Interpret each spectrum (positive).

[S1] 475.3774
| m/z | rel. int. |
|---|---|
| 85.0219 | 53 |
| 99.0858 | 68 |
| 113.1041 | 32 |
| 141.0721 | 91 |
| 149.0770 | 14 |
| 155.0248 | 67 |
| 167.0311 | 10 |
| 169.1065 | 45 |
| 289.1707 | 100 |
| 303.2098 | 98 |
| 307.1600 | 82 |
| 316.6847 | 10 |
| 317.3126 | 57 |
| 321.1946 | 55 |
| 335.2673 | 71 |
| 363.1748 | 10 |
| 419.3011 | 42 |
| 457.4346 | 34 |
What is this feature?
Ion formula C30H51O4+; adduct and structure open. A better scan would help confirm this. Much of the strong signal is not assigned to this ion. Elutes at 50.6 min.

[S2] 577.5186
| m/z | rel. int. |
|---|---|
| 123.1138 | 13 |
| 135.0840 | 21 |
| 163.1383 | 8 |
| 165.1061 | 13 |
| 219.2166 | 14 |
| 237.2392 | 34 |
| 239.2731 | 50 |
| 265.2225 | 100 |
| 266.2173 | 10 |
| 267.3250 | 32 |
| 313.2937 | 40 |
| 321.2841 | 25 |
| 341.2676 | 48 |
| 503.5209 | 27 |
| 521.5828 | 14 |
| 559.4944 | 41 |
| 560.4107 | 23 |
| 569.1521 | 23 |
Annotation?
Ion formula probably C37H69O4+. Elutes at 50.6 min.

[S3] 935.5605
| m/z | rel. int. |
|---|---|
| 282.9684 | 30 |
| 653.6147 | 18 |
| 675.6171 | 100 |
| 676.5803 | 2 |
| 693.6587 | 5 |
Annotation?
Ion formula probably C49H85NaO13P+. Elutes at 50.6 min.

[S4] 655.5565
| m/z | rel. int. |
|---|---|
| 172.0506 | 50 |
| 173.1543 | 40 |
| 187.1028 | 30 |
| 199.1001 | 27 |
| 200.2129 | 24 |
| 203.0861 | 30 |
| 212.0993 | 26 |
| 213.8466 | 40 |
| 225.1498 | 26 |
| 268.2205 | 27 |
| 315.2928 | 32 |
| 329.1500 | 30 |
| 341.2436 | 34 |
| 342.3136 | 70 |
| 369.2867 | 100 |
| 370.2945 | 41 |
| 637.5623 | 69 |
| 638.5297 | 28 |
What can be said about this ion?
Ion formula probably C43H73O4+. What was isolated is the M+2 isotope of that ion. Elutes at 50.6 min.

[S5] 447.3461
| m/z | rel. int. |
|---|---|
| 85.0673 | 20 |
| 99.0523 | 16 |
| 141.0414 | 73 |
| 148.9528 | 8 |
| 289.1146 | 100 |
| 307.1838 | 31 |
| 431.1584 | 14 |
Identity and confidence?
Ion formula probably C28H47O4+. A better scan would help confirm this. Much of the strong signal is not assigned to this ion. Elutes at 50.8 min.

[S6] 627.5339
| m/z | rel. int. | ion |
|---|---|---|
| 91.0539 | 15 | C7H7+ |
| 93.0695 | 12 | C7H9+ |
| 95.0853 | 32 | C7H11+ |
| 97.1010 | 11 | C7H13+ |
| 105.0698 | 13 | C8H9+ |
| 107.0854 | 8 | C8H11+ |
| 109.1012 | 18 | C8H13+ |
| 117.0698 | 8 | C9H9+ |
| 119.0855 | 20 | C9H11+ |
| 121.1010 | 11 | C9H13+ |
| 123.1169 | 10 | C9H15+ |
| 131.0858 | 9 | C10H11+ |
| 133.1012 | 16 | C10H13+ |
| 203.1794 | 22 | C15H23+ |
| 264.2688 | 11 |  |
| 341.3049 | 100 | C21H41O3+ |
| 395.3151 | 10 | C24H43O4+ |
| 627.5344 | 47 | C41H71O4+ precursor |
Annotation?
Ion formula probably C41H71O4+. Elutes at 50.9 min.

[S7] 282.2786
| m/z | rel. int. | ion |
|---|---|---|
| 95.0853 | 11 | C7H11+ |
| 97.1009 | 17 | C7H13+ |
| 100.0755 | 7 | C5H10NO+ |
| 109.1010 | 10 | C8H13+ |
| 111.1167 | 13 | C8H15+ |
| 114.0912 | 14 | C6H12NO+ |
| 121.1011 | 9 | C9H13+ |
| 128.1070 | 10 | C7H14NO+ |
| 135.1169 | 14 | C10H15+ |
| 139.1117 | 7 | C9H15O+ |
| 142.1227 | 7 | C8H16NO+ |
| 149.1325 | 12 | C11H17+ |
| 156.1383 | 6 | C9H18NO+ |
| 163.1482 | 9 |  |
| 177.1638 | 7 |  |
| 247.2421 | 38 | C18H31+ loss of H2O + NH3 |
| 265.2525 | 33 | C18H33O+ loss of NH3 |
| 282.2792 | 100 | C18H36NO+ precursor |
Which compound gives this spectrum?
A weak lead: FA 18:1 amide, C18H35NO, [M+H]+. Estimated probability 0.61. Elutes at 51.0 min.

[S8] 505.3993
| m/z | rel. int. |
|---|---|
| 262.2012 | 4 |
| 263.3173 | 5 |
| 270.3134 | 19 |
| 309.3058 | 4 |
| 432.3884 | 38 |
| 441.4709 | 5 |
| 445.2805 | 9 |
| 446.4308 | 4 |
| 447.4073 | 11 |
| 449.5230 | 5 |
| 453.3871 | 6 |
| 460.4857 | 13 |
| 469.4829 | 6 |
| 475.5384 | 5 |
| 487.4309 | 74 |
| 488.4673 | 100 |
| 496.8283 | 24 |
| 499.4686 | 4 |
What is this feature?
Ion formula C30H53N2O4+; adduct and structure open. A better scan would help confirm this. Much of the strong signal is not assigned to this ion. Elutes at 51.1 min.

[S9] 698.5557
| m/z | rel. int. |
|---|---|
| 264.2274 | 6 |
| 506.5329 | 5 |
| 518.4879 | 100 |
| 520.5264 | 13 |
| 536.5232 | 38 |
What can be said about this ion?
Ion formula C40H76NO8+; adduct and structure open. A better scan would help confirm this. Elutes at 51.1 min.

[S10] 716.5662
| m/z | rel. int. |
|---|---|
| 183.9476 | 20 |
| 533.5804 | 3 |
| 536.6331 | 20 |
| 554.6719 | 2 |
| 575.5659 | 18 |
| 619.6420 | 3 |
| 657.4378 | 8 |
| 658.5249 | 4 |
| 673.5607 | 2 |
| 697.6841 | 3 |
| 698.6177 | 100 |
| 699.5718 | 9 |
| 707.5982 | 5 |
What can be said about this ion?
Ion formula probably C40H78NO9+. A better scan would help confirm this. Much of the strong signal is not assigned to this ion. Elutes at 51.1 min.

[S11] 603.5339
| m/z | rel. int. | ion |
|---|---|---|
| 93.0696 | 8 | C7H9+ |
| 95.0853 | 48 | C7H11+ |
| 97.1010 | 18 | C7H13+ |
| 107.0854 | 7 | C8H11+ |
| 109.1011 | 29 | C8H13+ |
| 111.1168 | 8 | C8H15+ |
| 121.1011 | 17 | C9H13+ |
| 123.1169 | 21 | C9H15+ |
| 135.1170 | 12 | C10H15+ |
| 137.1327 | 11 | C10H17+ |
| 149.1326 | 8 | C11H17+ |
| 161.1325 | 8 | C12H17+ |
| 163.1482 | 7 | C12H19+ |
| 245.2266 | 7 | C18H29+ |
| 263.2364 | 9 | C18H31O+ |
| 265.2527 | 8 | C18H33O+ |
| 341.3051 | 39 | C21H41O3+ |
| 603.5342 | 100 | C39H71O4+ precursor |
What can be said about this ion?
C39H71O4+; most likely C39H72O5 as [M+H-H2O]+. No structure assigned. Likely class: Glycerolipids. Estimated probability 0.90. Elutes at 51.2 min.

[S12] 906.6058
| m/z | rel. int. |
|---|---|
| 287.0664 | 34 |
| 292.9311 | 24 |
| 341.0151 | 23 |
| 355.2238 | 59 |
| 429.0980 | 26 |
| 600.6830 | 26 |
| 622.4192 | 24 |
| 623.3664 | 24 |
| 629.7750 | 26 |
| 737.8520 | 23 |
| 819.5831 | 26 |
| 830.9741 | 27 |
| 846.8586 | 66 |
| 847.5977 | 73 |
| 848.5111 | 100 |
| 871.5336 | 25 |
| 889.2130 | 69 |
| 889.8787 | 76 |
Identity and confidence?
Ion formula probably C47H89NO13P+. Much of the strong signal is not assigned to this ion. Elutes at 51.3 min.

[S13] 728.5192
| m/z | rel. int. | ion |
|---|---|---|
| 146.9819 | 100 | C2H5NaO4P+ |
| 147.9853 | 5 |  |
| 184.0736 | 3 |  |
| 413.2057 | 3 |  |
| 414.2101 | 2 |  |
| 523.4725 | 15 | C33H63O4+ |
| 524.4760 | 45 |  |
| 545.4545 | 13 |  |
| 546.4578 | 37 |  |
| 669.4460 | 3 |  |
| 670.4506 | 11 |  |
What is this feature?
C38H76NNaO8P+; most likely C38H76NO8P as [M+Na]+. No structure assigned. Likely class: Glycerophospholipids. Estimated probability 0.86. Elutes at 51.6 min.

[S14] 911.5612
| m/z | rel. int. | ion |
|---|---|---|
| 282.9736 | 56 |  |
| 627.3601 | 2 |  |
| 629.6104 | 28 |  |
| 651.6089 | 100 | C45H79O2+ |
| 669.5963 | 6 |  |
Identity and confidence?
C47H85NaO13P+; most likely C47H85O13P as [M+Na]+. No structure assigned. A better scan would help confirm this. Estimated probability 0.75. Elutes at 51.6 min.

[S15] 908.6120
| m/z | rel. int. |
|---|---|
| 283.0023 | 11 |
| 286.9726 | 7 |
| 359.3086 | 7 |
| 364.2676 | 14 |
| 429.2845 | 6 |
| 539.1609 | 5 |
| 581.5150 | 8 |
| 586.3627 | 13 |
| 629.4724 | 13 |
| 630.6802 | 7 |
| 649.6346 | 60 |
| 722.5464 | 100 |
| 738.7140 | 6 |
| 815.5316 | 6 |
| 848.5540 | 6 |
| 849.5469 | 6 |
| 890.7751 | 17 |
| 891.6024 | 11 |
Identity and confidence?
Ion formula probably C47H89NO13P+. What was isolated is the M+2 isotope of that ion. Estimated probability 0.63. Elutes at 51.7 min.

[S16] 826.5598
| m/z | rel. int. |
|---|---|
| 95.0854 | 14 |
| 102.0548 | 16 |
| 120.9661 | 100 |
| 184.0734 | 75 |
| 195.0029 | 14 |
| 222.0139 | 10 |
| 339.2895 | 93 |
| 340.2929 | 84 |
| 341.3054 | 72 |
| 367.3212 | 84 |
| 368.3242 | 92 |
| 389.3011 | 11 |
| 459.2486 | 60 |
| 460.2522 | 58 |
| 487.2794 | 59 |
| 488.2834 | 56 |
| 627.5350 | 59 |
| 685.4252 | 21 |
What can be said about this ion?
Ion formula probably C45H81NO10P+. A better scan would help confirm this. Elutes at 51.8 min.

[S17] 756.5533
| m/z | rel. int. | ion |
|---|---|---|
| 184.0032 | 100 |  |
| 572.6505 | 3 |  |
| 573.6052 | 2 |  |
| 695.8291 | 3 |  |
| 696.5777 | 18 |  |
| 697.5558 | 19 | C41H78O6P+ loss of CHNO2 |
What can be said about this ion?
A weak lead: PC 34:3, C42H78NO8P, [M+H]+. A better scan would help confirm this. Estimated probability 0.66. Elutes at 51.9 min.

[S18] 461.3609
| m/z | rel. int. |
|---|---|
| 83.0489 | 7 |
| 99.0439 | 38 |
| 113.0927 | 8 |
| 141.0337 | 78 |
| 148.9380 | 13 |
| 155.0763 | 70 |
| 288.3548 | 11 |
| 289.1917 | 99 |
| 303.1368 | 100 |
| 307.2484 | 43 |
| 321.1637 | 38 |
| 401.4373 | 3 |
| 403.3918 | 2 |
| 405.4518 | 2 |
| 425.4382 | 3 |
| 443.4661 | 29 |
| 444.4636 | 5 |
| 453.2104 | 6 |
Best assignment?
Ion formula C29H49O4+; adduct and structure open. A better scan would help confirm this. Much of the strong signal is not assigned to this ion. Elutes at 52.0 min.

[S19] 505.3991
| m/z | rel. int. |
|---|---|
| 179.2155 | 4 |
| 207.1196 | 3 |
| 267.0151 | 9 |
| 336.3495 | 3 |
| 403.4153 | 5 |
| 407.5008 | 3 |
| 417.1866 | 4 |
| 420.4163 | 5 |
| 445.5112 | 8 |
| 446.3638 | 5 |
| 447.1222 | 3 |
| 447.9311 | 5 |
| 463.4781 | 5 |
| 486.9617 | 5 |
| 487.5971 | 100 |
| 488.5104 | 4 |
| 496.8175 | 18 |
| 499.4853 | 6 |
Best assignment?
Ion formula probably C30H53N2O4+. A better scan would help confirm this. Much of the strong signal is not assigned to this ion. Elutes at 52.1 min.

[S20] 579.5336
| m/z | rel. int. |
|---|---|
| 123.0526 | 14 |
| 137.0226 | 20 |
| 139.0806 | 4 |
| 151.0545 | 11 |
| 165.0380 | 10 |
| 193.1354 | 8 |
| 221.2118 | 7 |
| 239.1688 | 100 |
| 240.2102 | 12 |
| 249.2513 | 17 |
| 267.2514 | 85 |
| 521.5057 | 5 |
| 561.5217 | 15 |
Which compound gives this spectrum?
Ion formula C37H71O4+; adduct and structure open. A better scan would help confirm this. Elutes at 52.3 min.

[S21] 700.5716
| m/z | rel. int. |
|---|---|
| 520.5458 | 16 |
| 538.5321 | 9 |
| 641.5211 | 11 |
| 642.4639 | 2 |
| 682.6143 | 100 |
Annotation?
Ion formula C40H78NO8+; adduct and structure open. A better scan would help confirm this. Much of the strong signal is not assigned to this ion. Elutes at 52.4 min.

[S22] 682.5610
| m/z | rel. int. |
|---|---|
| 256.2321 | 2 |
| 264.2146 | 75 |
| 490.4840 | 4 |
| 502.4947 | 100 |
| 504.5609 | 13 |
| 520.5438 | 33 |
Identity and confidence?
Reads as inorganic or metal-containing ion. A better scan would help confirm this. Estimated probability 0.78. Elutes at 52.4 min.

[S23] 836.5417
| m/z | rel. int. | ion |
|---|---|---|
| 91.0544 | 3 |  |
| 95.0853 | 4 | C7H11+ |
| 109.1012 | 5 | C8H13+ |
| 120.9659 | 7 |  |
| 131.0861 | 6 | C10H11+ |
| 145.1025 | 3 |  |
| 146.9818 | 86 |  |
| 184.0735 | 44 | C5H15NO4P+ |
| 207.9980 | 39 |  |
| 341.3047 | 8 | C21H41O3+ |
| 439.2216 | 4 |  |
| 549.4871 | 46 | C35H65O4+ |
| 571.4698 | 100 | C37H63O4+ |
| 629.5489 | 9 | C41H73O4+ |
| 651.5333 | 43 |  |
| 687.2443 | 3 |  |
| 695.4613 | 55 |  |
| 754.5361 | 41 | C42H77NO8P+ loss of C4H2O2 |
Which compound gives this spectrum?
Probably PS 40:6, C46H78NO10P, as [M+H]+. Estimated probability 0.78. Elutes at 52.4 min.

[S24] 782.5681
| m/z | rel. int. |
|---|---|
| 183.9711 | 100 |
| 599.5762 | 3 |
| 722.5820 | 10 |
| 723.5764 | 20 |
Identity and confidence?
Ion formula probably C44H81NO8P+. Much of the strong signal is not assigned to this ion. Elutes at 52.5 min.

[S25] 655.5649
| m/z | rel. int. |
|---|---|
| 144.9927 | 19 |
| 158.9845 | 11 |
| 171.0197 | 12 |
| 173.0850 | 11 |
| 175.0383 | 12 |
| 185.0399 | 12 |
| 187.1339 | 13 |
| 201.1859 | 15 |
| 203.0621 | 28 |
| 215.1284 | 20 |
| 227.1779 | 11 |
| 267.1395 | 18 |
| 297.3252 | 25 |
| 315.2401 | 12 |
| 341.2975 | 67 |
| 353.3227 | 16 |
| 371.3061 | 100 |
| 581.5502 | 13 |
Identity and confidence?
Ion formula C43H75O4+; adduct and structure open. A better scan would help confirm this. Elutes at 52.6 min.

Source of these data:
Species: Homo sapiens
MS platform: LTQ Orbitrap Velos
Study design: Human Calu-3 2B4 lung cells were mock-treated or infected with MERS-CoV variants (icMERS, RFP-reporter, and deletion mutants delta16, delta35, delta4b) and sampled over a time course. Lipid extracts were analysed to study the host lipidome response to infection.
Time: 0 hours
Material: Calu-3 2B4 cells
Method: lipidomics, positive mode
Treatment: MERS-CoV expressing RFP infection
Dataset: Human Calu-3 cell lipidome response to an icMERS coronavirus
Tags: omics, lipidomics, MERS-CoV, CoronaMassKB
